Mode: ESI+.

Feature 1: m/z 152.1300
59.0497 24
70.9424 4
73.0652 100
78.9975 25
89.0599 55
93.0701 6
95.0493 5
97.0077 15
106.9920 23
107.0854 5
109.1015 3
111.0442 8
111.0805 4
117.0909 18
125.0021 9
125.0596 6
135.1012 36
Small ions: 107.0854 C8H11+, 93.0701 C7H9+. Formula: undetermined. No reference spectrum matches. tR 2.4 min.

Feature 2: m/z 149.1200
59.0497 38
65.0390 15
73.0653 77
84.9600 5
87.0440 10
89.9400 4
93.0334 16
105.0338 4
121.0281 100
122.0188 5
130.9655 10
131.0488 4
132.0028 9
Formula: undetermined. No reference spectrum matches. tR 2.4 min.

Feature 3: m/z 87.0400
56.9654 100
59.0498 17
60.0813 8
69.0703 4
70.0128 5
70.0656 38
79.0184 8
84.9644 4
Formula: undetermined. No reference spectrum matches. tR 2.3 min.

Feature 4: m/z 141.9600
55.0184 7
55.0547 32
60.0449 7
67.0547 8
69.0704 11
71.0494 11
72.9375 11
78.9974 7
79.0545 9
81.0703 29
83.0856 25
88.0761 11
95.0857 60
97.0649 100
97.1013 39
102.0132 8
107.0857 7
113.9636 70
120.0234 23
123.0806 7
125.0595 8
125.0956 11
Formula: undetermined. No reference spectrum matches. tR 2.4 min.

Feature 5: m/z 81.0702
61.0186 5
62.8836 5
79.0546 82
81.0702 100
The ion is C6H9+. A better scan would help confirm this. tR 2.3 min.

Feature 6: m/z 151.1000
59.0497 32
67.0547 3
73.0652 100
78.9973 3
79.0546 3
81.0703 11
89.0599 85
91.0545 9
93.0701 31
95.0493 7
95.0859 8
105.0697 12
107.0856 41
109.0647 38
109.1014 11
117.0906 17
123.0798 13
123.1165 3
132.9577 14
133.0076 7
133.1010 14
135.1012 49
Small ions: 109.1014 C8H13+, 107.0856 C8H11+, 105.0697 C8H9+, 95.0859 C7H11+, 95.0493 C6H7O+, 93.0701 C7H9+, 91.0545 C7H7+, 81.0703 C6H9+. Formula: undetermined. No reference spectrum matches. tR 2.3 min.

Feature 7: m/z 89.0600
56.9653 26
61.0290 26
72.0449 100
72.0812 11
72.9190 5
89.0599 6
The ion is C4H9O2+. A better scan would help confirm this. Much of the strong signal is not assigned to this ion. tR 2.4 min.

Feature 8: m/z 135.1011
59.0497 6 C3H7O+ (C3H8O2 lost)
73.0653 100 C4H9O+ (C2H6O2 lost)
89.0600 19 C4H9O2+ (C2H6O lost)
107.0493 5
Likely 2-(2-Ethoxyethoxy)ethanol, CCOCCOCCO (C6H14O3, [M+H]+). Likely class: Organooxygen compounds. tR 2.3 min.
Candidates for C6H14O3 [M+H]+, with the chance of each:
  2-(2-Ethoxyethoxy)ethanol, CCOCCOCCO, p=0.80
  something else, p=0.20

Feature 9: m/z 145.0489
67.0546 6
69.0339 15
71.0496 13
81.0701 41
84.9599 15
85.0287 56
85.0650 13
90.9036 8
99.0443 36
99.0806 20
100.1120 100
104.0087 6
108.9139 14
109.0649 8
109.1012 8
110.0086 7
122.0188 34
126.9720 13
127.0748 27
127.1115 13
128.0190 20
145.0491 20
The ion is C6H9O4+. Much of the strong signal is not assigned to this ion. tR 2.3 min.

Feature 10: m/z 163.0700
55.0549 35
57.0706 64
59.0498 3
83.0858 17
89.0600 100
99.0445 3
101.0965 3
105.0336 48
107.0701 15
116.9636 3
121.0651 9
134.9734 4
Small ions: 107.0701 C4H11O3+, 89.0600 C4H9O2+. Commonly read as 89.0600 (polyethylene glycol unit), though other structures fit. Formula: undetermined. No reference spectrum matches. tR 2.3 min.

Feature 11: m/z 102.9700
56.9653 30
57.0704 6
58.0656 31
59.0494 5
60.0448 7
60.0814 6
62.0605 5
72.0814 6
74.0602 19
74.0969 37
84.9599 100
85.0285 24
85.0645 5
Mass differences fit H2O to 84.9599, CH2O2 to 56.9653. Formula: undetermined. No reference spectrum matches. tR 2.4 min.

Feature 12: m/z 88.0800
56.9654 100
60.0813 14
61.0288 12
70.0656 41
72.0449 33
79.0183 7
Formula: undetermined. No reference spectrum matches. tR 2.3 min.

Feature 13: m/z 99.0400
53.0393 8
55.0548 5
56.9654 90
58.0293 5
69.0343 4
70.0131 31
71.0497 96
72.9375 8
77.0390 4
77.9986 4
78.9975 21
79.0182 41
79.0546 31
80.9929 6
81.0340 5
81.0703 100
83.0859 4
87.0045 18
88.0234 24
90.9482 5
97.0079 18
Formula: undetermined. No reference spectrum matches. tR 2.4 min.

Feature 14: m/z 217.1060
55.0549 5 C4H7+
57.0705 4 C4H9+
67.0550 4 C5H7+
69.0704 100 C5H9+
71.0860 3
83.0495 10 C5H7O+
83.0858 3
89.0599 15 C4H9O2+
101.0600 5 C5H9O2+
111.0437 29 C6H7O2+
111.1167 56 C8H15+
129.0542 3
129.0694 4
129.1277 3
131.0014 3
155.0696 57 C8H11O3+ (C2H6O2 lost)
170.9138 13
173.0800 52 C8H13O4+ (C2H4O lost)
176.9850 9
188.9245 5
199.0959 4
217.1051 60 C10H17O5+ precursor
Likely formula C10H16O5 ([M+H]+, ion C10H17O5+). tR 2.3 min.
Candidates, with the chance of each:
  Lactone G (AA-DEG), O=C1CCCCC(=O)OCCOCCO1 as [M+H]+, p=0.30
  bis(2-hydroxyethyl) hexanedioate, O=C(CCCCC(=O)OCCO)OCCO as [M+H-H2O]+, p=0.10
  6-[2-(2-hydroxyethoxy)ethoxy]-6-oxohexanoic acid, O=C(O)CCCCC(=O)OCCOCCO as [M+H-H2O]+, p=0.03
  something else, p=0.57

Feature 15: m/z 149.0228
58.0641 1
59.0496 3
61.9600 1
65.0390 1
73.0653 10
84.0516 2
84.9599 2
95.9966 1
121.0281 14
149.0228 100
The ion is C8H5O3+. tR 2.4 min.

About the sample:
Organisms in the study include: Bacteria, Fungi
MS platform: Q Exactive Plus
Study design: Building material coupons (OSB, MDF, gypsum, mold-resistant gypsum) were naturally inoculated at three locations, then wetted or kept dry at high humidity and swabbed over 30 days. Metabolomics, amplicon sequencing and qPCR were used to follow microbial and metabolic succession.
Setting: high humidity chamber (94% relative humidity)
Material: building material coupon swab
Project: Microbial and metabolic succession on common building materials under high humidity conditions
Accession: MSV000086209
